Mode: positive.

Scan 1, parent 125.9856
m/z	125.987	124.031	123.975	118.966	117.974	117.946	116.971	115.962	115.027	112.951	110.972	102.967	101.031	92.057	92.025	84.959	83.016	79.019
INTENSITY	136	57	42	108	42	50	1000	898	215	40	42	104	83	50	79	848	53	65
Reads as inorganic or metal-containing ion. It comes off at 13.3 min.

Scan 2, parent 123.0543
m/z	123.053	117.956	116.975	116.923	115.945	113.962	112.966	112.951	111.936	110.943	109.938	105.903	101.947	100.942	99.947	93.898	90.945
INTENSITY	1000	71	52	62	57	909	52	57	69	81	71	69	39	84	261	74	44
Tentative composition C6H7N2O+. It comes off at 13.4 min.

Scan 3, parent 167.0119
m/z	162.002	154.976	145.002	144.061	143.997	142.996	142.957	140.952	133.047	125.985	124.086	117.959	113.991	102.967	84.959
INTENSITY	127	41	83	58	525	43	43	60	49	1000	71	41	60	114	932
Reads as inorganic or metal-containing ion. It comes off at 13.4 min.

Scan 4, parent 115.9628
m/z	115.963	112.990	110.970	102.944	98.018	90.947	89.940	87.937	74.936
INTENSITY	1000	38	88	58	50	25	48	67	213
Reads as inorganic or metal-containing ion. A better scan would help confirm this. It comes off at 13.4 min.

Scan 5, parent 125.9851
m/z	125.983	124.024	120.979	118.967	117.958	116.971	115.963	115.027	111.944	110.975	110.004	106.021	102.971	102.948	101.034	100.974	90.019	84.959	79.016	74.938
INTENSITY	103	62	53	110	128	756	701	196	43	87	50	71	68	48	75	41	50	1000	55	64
Reads as inorganic or metal-containing ion. It comes off at 13.4 min.

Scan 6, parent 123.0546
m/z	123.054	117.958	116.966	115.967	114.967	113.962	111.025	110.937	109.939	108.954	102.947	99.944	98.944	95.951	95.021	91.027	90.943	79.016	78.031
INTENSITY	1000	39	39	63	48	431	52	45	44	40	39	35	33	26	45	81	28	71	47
Ion formula C6H7N2O+; adduct and structure open. A better scan would help confirm this. It comes off at 13.4 min.

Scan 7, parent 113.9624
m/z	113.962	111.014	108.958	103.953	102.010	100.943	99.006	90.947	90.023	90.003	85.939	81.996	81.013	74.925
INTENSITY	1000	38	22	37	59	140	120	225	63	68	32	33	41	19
Reads as iron adduct ion (FeC2H4NO+). A better scan would help confirm this. It comes off at 13.4 min.

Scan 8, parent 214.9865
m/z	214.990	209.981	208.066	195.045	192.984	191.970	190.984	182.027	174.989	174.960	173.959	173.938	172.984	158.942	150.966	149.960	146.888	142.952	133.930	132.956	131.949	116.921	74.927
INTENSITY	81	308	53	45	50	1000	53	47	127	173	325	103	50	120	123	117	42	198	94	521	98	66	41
Reads as inorganic or metal-containing ion. It comes off at 13.4 min.

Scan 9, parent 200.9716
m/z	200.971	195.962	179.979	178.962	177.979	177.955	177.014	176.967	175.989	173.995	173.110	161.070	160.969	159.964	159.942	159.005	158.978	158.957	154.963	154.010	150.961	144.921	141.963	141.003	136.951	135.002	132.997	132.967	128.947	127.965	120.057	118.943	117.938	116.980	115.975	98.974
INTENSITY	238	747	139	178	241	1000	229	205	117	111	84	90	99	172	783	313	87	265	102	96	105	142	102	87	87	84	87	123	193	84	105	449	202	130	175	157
Reads as inorganic or metal-containing ion. It comes off at 13.4 min.

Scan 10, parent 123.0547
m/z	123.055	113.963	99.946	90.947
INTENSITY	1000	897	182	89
Reads as inorganic or metal-containing ion. It comes off at 13.4 min.

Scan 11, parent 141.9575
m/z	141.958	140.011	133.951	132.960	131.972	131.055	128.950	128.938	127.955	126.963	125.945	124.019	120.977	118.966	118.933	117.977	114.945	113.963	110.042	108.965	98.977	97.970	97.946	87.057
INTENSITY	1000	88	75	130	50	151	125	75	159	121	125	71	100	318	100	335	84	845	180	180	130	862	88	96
Reads as inorganic or metal-containing ion. A better scan would help confirm this. It comes off at 13.4 min.

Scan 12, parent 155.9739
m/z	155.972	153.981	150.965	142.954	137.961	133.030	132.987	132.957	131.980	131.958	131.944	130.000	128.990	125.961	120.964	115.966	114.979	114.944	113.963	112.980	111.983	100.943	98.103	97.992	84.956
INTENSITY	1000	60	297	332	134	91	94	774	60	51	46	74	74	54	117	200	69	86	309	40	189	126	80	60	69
Reads as inorganic or metal-containing ion. A better scan would help confirm this. It comes off at 13.4 min.

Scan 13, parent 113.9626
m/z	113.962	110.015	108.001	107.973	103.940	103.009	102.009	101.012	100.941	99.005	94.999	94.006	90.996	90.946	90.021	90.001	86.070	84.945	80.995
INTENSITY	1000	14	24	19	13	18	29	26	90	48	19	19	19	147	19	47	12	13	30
Reads as iron adduct ion (FeC2H4NO+). A better scan would help confirm this. It comes off at 13.4 min.

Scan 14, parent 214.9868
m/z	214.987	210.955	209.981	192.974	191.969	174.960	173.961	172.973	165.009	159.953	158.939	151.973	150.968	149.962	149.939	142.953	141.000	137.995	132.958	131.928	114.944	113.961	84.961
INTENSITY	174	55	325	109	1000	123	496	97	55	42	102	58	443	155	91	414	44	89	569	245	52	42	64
Reads as inorganic or metal-containing ion. It comes off at 13.4 min.

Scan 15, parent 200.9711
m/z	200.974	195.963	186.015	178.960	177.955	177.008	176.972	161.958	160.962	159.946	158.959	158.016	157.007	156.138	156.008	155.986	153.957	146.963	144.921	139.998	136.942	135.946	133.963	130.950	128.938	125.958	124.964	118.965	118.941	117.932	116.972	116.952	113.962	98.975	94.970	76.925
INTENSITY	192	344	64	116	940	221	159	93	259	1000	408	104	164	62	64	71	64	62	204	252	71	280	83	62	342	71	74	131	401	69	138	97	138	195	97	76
Tentative composition C9H3ClNaO2+. Some main peaks are unassigned, so the spectrum may be mixed. It comes off at 13.4 min.

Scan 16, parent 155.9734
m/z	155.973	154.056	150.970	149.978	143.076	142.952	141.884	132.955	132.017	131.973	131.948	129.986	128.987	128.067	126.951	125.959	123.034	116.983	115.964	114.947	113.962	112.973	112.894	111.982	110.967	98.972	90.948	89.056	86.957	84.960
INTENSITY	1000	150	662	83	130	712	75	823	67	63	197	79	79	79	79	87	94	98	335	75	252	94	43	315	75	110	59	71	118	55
Reads as inorganic or metal-containing ion. A better scan would help confirm this. It comes off at 13.4 min.

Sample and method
Acquired on: maXis
This injection: run type: blank
Title: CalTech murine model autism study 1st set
